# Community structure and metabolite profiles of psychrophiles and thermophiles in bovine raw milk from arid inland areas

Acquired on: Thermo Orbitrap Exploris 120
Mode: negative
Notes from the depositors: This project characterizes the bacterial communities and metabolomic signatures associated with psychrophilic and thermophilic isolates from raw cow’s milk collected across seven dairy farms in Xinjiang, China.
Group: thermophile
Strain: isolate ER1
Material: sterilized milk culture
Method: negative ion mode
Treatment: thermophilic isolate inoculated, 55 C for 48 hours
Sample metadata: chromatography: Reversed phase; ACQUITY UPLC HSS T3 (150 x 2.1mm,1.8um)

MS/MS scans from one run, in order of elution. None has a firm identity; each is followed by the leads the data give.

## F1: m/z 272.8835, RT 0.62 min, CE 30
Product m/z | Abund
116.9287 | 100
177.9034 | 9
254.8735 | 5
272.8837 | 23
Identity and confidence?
Reads as inorganic or metal-containing ion.

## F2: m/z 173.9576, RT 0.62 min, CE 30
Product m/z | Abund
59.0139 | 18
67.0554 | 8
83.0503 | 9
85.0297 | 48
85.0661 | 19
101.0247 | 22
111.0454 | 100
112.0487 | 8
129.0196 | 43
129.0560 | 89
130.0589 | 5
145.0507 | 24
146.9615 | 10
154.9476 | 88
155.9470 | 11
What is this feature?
Not annotated. The spectrum may be mixed.

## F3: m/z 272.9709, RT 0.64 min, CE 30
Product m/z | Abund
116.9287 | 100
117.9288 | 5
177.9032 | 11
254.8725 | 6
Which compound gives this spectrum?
Reads as inorganic or metal-containing ion. The spectrum may be mixed.

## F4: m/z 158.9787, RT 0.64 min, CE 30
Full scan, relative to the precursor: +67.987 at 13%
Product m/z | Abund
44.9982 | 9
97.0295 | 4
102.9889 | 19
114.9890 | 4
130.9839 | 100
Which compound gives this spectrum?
Probably not a sample metabolite as such: magnesium adduct ion, MgC3H3O6-.

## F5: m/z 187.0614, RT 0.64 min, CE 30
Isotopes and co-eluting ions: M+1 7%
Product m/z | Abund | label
85.0302 | 69 | C4H5O2- (C4H6O3 lost)
90.0863 | 63 | 
125.0610 | 94 | C7H9O2- (CH2O3 lost)
125.0974 | 100 | 
129.0194 | 77 | C5H5O4- (C3H6O lost)
187.0616 | 99 | precursor
What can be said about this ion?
Ion formula C8H11O5-; adduct and structure open.
Structure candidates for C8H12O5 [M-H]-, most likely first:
  28% CC1(C)OC2C(=O)OC(CO)C2O1
  7% 3-hydroxy-5,7-dioxooctanoic acid, CC(=O)CC(=O)CC(O)CC(=O)O
  7% CC1(C)OCC2OC(=O)C(O)C2O1
  4% 2-hydroxy-4-oxo-2-(2-oxopropyl)pentanoic acid, CC(=O)CC(O)(CC(C)=O)C(=O)O
  54% none of these

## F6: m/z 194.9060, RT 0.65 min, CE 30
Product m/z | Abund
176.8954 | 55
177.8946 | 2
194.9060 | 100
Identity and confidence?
Reads as inorganic or metal-containing ion.

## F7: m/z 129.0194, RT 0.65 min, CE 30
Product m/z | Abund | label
59.0141 | 100 | C2H3O2- (C3H2O2 lost)
85.0662 | 60 | 
Best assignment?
Ion C5H5O4-, likely [M-H]- of C5H6O4; structure open. A better scan would help confirm this. The spectrum may be mixed.

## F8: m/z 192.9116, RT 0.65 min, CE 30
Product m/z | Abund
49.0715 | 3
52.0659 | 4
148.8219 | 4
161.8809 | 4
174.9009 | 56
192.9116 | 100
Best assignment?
Reads as inorganic or metal-containing ion.

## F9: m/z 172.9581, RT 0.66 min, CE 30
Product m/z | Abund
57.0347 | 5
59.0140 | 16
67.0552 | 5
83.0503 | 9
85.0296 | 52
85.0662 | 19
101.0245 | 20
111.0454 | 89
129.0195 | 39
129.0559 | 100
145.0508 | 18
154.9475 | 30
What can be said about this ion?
Ion formula probably C5H2ClN2OS-. Possibly formed in the source. Some main peaks are unassigned, so the spectrum may be mixed. The spectrum may be mixed.

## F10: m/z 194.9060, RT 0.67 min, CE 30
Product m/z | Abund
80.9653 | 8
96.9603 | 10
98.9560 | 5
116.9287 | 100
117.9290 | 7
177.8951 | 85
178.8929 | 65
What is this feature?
Reads as inorganic or metal-containing ion.

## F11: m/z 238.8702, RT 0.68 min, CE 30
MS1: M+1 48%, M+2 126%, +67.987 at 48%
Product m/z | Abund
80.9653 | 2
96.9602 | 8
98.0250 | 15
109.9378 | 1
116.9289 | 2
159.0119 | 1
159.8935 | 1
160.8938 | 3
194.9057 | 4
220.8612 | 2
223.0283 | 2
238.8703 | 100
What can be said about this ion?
Reads as inorganic or metal-containing ion.

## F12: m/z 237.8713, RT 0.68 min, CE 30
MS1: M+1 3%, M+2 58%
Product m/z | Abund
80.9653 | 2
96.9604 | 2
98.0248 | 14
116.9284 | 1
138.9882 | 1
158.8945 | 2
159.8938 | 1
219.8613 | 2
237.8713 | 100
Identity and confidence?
Reads as inorganic or metal-containing ion.

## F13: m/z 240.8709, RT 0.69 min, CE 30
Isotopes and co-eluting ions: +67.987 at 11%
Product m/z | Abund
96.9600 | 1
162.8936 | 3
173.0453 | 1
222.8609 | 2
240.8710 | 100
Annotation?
Reads as inorganic or metal-containing ion.

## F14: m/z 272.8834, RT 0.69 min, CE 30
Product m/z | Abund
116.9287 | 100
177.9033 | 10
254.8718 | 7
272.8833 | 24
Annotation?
Reads as inorganic or metal-containing ion.

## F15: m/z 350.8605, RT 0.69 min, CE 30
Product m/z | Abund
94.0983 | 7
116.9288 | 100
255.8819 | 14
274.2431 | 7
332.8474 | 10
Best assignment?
Reads as inorganic or metal-containing ion.

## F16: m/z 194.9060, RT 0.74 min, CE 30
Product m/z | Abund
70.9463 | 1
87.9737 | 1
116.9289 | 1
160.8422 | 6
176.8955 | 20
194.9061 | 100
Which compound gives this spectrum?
Reads as inorganic or metal-containing ion.
